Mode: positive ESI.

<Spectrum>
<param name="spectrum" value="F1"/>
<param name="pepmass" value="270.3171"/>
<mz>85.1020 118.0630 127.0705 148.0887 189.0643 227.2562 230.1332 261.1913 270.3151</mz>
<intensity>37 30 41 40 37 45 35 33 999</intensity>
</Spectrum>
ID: Ion formula C18H40N+; adduct and structure open. This scan alone may not settle the call. Retention time: 577 s.

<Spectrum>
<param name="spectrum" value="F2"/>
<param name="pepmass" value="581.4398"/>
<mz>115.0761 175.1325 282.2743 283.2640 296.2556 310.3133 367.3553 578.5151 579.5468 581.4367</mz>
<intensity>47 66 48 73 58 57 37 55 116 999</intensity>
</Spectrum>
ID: Ion formula probably C32H62NaO7+. This scan alone may not settle the call. Retention time: 550 s.

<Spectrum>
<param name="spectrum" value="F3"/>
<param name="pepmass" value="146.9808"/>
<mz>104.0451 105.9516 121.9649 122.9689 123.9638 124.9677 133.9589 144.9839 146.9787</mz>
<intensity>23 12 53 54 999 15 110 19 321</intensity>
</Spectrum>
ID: Likely inorganic or metal-containing ion. Retention time: 599 s.

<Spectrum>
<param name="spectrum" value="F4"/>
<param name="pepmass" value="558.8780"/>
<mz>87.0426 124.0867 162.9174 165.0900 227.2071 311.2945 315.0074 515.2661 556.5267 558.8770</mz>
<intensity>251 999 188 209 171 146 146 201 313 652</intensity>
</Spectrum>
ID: Formula: undetermined. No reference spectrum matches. Retention time: 546 s.

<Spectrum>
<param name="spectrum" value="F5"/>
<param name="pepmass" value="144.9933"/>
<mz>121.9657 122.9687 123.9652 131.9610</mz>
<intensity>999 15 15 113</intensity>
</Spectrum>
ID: Likely inorganic or metal-containing ion. Retention time: 614 s.

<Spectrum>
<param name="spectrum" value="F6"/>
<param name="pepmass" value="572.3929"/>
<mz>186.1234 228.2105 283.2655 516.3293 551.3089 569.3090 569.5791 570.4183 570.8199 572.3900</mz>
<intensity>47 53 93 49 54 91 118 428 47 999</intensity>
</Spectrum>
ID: Losses from the precursor: C4H8 to 516.3293. Formula: undetermined. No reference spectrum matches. Retention time: 570 s.

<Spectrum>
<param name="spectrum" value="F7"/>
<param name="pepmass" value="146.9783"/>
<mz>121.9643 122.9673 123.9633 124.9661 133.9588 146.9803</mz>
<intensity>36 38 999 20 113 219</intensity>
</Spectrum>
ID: Likely inorganic or metal-containing ion. Retention time: 606 s.

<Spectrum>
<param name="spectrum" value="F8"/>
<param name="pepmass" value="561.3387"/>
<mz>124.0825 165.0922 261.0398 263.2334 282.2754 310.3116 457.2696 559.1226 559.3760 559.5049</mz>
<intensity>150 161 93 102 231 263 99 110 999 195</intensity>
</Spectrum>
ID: Formula: undetermined. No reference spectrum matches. Retention time: 572 s.

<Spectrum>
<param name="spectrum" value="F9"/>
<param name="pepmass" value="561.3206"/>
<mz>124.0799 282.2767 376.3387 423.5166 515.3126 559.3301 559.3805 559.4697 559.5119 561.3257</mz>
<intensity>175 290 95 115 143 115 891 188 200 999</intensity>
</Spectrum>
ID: Losses from the precursor: CH2O2 to 515.3126. Formula: undetermined. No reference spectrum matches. Retention time: 575 s.

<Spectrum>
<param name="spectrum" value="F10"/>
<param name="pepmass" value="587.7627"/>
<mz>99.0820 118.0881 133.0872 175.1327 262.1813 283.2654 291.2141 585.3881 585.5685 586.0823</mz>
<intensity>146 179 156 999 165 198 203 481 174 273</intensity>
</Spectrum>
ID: Formula: undetermined. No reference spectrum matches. Retention time: 547 s.

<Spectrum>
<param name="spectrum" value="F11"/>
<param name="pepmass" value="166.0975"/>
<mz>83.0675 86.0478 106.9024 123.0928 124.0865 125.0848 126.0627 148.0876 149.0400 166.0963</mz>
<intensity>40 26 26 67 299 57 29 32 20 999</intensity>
<assignment>"" "" "" "" "C6H10N3+ loss of C2H2O" "" "" "" "" "C8H12N3O+ precursor"</assignment>
</Spectrum>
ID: C8H12N3O+; most likely C8H11N3O as [M+H]+. No structure assigned. This scan alone may not settle the call. Retention time: 557 s.

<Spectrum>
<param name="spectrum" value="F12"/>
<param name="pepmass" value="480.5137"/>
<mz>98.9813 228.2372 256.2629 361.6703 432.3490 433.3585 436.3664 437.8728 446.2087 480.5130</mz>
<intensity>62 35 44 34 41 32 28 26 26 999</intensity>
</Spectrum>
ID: Ion formula probably C32H66NO+. This scan alone may not settle the call. Retention time: 553 s.

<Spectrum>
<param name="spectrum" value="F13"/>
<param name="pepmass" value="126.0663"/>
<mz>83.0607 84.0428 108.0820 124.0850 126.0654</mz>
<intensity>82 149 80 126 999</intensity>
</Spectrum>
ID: Ion formula probably C5H8N3O+. Retention time: 560 s.

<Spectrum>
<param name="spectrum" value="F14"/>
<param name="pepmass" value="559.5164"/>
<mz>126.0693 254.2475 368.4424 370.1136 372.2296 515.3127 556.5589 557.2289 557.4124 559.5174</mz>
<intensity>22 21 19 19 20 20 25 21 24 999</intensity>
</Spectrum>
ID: Ion formula probably C34H68N2NaO2+. Another ion of the same compound would help confirm this. Retention time: 625 s.

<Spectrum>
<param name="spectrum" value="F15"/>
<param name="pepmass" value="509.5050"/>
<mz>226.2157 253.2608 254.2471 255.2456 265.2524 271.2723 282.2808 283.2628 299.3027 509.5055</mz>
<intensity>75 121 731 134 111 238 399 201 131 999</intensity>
<assignment>"C14H28NO+" "" "C16H32NO+" "" "C18H33O+" "C16H35N2O+" "" "C18H35O2+" "C18H39N2O+" "C32H65N2O2+ precursor"</assignment>
</Spectrum>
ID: Ion formula probably C32H65N2O2+. This scan alone may not settle the call. Retention time: 581 s.
Ranked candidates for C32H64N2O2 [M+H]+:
  N-[2-(tetradecanoylamino)ethyl]hexadecanamide, CCCCCCCCCCCCCCCC(=O)NCCNC(=O)CCCCCCCCCCCCC: 0.09
  N-[4-(tetradecanoylamino)butyl]tetradecanamide, CCCCCCCCCCCCCC(=O)NCCCCNC(=O)CCCCCCCCCCCCC: 0.03
  none of these: 0.88

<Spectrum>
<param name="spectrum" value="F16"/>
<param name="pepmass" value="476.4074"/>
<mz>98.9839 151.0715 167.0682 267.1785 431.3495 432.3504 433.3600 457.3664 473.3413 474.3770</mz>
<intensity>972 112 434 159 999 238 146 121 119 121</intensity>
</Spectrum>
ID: Ion formula probably C30H54NO3+. This scan alone may not settle the call. Much of the strong signal is not assigned to this ion. Retention time: 552 s.

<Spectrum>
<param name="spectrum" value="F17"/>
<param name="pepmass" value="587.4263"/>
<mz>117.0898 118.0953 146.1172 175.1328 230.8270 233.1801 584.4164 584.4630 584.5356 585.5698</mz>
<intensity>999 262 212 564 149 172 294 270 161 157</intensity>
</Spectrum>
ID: Low-mass fragments fit 146.1172 C7H16NO2+. Formula: undetermined. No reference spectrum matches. Retention time: 550 s.

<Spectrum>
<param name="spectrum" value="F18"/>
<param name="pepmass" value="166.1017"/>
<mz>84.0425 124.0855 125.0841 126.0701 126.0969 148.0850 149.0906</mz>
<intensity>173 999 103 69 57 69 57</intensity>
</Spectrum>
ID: Formula: undetermined. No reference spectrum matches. Retention time: 570 s.

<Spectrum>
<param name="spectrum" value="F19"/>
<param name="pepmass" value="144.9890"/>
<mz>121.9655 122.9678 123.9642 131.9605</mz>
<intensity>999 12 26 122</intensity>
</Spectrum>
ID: Likely inorganic or metal-containing ion. Retention time: 617 s.

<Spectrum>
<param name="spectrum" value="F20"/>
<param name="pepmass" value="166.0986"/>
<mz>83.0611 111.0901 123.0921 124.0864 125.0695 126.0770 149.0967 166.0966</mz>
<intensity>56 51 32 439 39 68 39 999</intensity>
<assignment>"" "C6H11N2+ loss of C2HNO" "C7H11N2+ loss of HNCO" "C6H10N3+ loss of C2H2O" "C6H9N2O+ loss of C2H3N" "" "" "C8H12N3O+ precursor"</assignment>
</Spectrum>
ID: C8H12N3O+; most likely C8H11N3O as [M+H]+. No structure assigned. Retention time: 612 s.
Ranked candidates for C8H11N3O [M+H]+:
  N-(2,4-diaminophenyl)acetamide, CC(=O)Nc1ccc(N)cc1N: 0.06
  CC(=O)Nc1ccc(C)c(N)n1 (in silico): 0.05
  CC(=O)Nc1nc(N)ccc1C (in silico): 0.04
  CC(=O)Nc1cc(C)cc(N)n1 (in silico): 0.04
  none of these: 0.81

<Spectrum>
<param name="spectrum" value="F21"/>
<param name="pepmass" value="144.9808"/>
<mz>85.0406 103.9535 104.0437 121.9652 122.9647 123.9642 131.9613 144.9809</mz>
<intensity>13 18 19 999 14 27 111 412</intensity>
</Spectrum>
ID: Likely inorganic or metal-containing ion. Retention time: 570 s.

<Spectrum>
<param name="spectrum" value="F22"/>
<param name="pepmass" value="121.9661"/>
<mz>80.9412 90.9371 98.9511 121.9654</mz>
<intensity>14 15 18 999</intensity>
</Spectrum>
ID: Likely inorganic or metal-containing ion. This scan alone may not settle the call. Retention time: 590 s.

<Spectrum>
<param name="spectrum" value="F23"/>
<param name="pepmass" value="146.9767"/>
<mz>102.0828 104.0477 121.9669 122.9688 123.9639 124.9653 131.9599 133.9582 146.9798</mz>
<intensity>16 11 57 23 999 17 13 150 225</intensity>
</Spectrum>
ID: Likely inorganic or metal-containing ion. Retention time: 616 s.

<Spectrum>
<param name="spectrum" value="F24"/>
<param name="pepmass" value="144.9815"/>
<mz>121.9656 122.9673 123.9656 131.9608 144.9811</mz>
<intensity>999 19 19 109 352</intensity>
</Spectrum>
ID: Likely inorganic or metal-containing ion. Retention time: 593 s.

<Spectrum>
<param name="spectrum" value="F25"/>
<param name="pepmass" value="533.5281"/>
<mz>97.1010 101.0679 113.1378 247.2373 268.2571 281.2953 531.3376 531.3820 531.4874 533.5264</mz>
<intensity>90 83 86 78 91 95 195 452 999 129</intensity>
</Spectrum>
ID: Ion formula probably C36H69O2+. This scan alone may not settle the call. Much of the strong signal is not assigned to this ion. Retention time: 580 s.

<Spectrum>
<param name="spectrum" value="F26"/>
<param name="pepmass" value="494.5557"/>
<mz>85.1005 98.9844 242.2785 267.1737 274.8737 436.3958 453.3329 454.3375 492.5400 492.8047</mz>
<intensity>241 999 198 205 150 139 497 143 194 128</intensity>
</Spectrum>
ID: Low-mass fragments fit 85.1005 C6H13+. Formula: undetermined. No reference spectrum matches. Retention time: 553 s.

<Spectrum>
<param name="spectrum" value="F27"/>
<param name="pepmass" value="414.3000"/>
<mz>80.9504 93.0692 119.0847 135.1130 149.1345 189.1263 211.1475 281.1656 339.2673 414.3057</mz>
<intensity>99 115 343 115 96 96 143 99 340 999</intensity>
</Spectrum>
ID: Losses from the precursor: C2H5NO2 to 339.2673. Low-mass fragments fit 119.0847 C9H11+, 93.0692 C7H9+. Formula: undetermined. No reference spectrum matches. Retention time: 568 s.

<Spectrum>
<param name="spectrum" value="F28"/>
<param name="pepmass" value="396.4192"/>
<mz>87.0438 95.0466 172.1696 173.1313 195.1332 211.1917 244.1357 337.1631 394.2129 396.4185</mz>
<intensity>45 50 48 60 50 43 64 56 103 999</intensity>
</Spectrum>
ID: Ion formula probably C26H54NO+. This scan alone may not settle the call. Retention time: 562 s.

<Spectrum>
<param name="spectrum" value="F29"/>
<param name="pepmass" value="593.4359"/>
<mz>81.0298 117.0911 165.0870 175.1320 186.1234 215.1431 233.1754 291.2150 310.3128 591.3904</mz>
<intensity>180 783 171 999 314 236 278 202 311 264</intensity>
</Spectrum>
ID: Low-mass fragments fit 117.0911 C6H13O2+. Formula: undetermined. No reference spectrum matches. Retention time: 549 s.

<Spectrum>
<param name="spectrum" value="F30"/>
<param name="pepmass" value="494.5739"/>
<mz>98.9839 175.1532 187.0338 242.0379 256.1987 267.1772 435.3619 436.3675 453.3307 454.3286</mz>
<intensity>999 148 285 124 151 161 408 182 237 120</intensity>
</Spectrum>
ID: Formula: undetermined. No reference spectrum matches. Retention time: 549 s.

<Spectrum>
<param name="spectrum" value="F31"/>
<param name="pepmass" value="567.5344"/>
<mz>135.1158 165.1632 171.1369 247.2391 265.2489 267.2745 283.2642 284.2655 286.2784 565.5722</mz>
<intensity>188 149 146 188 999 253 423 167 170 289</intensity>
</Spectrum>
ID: Ion formula C36H71O4+; adduct and structure open. This scan alone may not settle the call. Much of the strong signal is not assigned to this ion. Retention time: 594 s.

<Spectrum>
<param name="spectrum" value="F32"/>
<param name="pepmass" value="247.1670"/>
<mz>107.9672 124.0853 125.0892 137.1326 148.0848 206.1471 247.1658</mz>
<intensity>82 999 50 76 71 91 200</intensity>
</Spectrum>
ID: Ion formula probably C12H19N6+. This scan alone may not settle the call. Much of the strong signal is not assigned to this ion. Retention time: 589 s.

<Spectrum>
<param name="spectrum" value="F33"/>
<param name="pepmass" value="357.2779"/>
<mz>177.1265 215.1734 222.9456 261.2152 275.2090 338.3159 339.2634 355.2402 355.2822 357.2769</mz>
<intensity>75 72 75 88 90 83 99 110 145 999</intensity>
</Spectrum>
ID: Ion formula probably C24H37O2+. Retention time: 615 s.

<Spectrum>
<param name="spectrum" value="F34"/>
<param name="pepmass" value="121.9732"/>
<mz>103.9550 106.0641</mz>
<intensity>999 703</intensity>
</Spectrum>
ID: Likely inorganic or metal-containing ion. This scan alone may not settle the call. Retention time: 614 s.

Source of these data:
Species: Homo sapiens
Acquired on: maXis
Study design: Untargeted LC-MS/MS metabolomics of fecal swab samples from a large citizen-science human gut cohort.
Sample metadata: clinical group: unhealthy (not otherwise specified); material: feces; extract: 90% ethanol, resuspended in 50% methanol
Project: AmericanGut3K dataset
Accession: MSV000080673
